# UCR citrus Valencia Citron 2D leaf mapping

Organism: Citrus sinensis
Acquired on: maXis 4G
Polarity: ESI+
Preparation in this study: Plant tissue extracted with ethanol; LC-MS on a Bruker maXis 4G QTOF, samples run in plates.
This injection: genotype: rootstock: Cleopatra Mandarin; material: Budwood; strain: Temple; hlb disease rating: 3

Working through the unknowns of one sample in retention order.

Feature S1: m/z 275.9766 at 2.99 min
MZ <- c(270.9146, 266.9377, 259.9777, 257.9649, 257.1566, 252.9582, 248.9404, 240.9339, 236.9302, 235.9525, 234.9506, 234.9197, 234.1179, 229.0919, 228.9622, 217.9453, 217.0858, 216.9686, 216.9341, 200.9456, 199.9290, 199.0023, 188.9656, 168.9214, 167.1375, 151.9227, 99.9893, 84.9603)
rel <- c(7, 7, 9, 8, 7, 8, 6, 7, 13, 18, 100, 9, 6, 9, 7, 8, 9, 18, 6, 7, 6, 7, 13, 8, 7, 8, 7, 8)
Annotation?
Likely inorganic or metal-containing ion. A better scan would help confirm this.

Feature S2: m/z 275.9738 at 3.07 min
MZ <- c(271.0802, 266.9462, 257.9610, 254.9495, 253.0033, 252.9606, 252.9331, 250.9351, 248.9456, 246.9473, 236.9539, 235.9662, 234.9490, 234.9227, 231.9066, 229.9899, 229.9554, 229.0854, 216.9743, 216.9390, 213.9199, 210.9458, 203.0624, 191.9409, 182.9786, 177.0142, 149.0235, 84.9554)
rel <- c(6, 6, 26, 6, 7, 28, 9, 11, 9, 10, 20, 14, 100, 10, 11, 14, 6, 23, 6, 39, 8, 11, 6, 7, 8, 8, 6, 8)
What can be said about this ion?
Likely inorganic or metal-containing ion. A better scan would help confirm this.

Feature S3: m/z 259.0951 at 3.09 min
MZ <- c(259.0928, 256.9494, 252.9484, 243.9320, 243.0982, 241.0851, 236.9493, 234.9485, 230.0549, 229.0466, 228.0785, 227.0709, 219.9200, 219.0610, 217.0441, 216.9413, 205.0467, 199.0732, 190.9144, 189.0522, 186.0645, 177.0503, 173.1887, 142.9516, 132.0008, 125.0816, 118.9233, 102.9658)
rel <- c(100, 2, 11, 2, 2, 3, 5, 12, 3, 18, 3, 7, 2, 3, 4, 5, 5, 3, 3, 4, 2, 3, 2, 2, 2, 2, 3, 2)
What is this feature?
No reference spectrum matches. No formula scored well. Losses from the precursor: H2O to 241.0851, C2H4O2 to 199.0732.

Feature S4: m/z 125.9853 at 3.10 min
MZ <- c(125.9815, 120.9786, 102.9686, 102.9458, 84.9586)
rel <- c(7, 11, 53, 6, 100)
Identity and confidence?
Reads as calcium adduct ion (CaC3H4NO2+).

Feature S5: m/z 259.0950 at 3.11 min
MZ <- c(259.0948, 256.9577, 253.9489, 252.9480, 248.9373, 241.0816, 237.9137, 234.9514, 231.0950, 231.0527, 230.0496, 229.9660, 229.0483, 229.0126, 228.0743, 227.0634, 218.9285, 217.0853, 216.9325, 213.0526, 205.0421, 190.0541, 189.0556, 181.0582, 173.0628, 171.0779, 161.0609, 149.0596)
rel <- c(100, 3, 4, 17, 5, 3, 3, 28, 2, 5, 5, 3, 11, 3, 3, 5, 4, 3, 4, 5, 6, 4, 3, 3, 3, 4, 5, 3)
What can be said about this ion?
The ion is C15H15O4+. A better scan would help confirm this.

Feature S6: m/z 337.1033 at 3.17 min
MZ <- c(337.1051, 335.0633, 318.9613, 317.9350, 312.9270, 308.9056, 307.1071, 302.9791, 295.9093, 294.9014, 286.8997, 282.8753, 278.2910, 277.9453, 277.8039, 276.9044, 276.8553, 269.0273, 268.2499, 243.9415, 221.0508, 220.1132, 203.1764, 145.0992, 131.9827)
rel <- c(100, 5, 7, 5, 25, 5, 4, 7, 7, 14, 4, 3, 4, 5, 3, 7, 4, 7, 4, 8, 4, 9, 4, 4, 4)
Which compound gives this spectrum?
The ion is C18H18NaO5+. This ion alone may not settle the call.

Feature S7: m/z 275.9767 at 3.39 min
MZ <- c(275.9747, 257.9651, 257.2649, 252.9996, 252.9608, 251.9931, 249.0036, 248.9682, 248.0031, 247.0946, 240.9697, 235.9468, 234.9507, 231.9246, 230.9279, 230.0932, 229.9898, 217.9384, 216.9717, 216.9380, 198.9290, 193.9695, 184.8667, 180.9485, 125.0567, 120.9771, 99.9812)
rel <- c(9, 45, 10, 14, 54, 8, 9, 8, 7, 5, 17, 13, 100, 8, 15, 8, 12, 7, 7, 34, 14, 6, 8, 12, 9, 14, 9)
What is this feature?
Likely inorganic or metal-containing ion. A better scan would help confirm this.

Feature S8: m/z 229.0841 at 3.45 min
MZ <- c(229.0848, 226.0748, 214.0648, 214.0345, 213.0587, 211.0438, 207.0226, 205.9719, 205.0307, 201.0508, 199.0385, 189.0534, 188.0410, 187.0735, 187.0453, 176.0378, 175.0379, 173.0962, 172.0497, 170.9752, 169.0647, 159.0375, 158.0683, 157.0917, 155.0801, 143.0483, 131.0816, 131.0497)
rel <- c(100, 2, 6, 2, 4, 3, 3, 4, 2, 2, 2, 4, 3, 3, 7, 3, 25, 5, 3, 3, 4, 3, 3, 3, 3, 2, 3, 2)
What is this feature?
The ion is C14H13O3+. A better scan would help confirm this.

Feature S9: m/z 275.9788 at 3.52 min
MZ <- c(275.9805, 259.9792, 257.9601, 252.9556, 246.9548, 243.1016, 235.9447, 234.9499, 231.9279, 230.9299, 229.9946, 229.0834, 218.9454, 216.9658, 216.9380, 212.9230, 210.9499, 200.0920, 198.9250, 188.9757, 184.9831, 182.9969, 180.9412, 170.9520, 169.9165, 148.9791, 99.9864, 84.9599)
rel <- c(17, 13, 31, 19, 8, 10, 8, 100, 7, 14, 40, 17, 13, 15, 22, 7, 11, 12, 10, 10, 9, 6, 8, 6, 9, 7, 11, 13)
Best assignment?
Likely inorganic or metal-containing ion. A better scan would help confirm this.

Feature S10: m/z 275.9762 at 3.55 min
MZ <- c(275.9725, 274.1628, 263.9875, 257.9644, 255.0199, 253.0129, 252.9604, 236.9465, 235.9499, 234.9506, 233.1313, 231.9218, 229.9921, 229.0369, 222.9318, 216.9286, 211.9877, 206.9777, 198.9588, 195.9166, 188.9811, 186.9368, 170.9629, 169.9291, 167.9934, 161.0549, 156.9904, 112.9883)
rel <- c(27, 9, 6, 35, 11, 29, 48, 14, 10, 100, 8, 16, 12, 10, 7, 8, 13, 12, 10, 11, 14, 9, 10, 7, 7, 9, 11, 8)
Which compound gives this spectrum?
Likely inorganic or metal-containing ion. A better scan would help confirm this.

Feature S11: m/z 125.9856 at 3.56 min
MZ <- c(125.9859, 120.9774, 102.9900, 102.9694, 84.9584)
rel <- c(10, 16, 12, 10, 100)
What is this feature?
Reads as calcium adduct ion (CaC3H4NO2+).

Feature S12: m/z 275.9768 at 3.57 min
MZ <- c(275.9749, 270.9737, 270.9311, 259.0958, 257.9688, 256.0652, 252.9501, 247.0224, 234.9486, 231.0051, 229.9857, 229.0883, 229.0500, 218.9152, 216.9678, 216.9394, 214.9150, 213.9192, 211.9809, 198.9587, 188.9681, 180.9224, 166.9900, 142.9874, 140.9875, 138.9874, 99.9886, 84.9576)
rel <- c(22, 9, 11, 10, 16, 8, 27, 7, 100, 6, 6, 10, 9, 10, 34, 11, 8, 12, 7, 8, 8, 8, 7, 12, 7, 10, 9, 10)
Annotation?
Likely inorganic or metal-containing ion. A better scan would help confirm this.

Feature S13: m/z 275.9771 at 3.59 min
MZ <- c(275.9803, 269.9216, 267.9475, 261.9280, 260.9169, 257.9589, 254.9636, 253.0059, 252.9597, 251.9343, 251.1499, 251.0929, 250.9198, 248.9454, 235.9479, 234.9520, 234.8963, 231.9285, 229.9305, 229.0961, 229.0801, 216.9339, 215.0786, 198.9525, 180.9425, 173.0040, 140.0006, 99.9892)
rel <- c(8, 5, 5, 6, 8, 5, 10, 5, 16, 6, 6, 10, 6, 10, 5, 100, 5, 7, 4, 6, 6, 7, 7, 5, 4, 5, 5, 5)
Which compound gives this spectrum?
Likely inorganic or metal-containing ion. A better scan would help confirm this.

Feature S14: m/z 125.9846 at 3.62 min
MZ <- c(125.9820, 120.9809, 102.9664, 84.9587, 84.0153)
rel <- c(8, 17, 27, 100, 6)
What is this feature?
Reads as calcium adduct ion (CaC3H4NO2+).

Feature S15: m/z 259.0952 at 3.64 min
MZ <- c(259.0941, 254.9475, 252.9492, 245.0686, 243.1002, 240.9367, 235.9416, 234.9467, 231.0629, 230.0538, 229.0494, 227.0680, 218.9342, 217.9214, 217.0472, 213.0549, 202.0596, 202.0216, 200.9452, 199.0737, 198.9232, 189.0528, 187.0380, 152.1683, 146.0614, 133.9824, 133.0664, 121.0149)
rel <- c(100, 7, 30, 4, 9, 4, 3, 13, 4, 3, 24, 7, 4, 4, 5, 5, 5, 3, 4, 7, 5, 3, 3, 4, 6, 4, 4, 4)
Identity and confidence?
The ion is C15H15O4+. A better scan would help confirm this.

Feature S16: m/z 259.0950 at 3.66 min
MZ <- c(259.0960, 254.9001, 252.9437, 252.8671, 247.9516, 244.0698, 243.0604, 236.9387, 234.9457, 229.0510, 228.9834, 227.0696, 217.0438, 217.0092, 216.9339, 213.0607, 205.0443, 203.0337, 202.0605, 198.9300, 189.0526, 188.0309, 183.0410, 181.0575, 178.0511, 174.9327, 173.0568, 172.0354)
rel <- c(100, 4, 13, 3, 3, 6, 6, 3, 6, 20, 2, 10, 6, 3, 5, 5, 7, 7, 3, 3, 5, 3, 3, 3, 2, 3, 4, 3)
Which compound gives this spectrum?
Best ion formula, uncertain: C15H15O4+.

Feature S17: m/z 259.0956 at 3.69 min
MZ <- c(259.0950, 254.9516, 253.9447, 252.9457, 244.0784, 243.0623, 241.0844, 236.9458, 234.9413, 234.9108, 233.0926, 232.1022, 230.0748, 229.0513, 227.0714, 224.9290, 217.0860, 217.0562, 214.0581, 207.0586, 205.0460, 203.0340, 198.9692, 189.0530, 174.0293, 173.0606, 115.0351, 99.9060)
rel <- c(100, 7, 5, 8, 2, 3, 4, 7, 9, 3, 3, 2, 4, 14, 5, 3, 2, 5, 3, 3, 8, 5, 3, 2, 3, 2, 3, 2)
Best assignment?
Best ion formula, uncertain: C15H15O4+.

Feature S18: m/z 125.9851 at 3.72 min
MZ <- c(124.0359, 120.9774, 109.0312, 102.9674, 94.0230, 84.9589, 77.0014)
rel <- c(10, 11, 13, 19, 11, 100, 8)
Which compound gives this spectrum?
Reads as calcium adduct ion (CaC3H4NO2+).

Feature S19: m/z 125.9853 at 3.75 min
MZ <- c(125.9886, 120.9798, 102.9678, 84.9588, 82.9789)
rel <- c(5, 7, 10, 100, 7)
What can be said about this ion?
Reads as calcium adduct ion (CaC3H4NO2+).
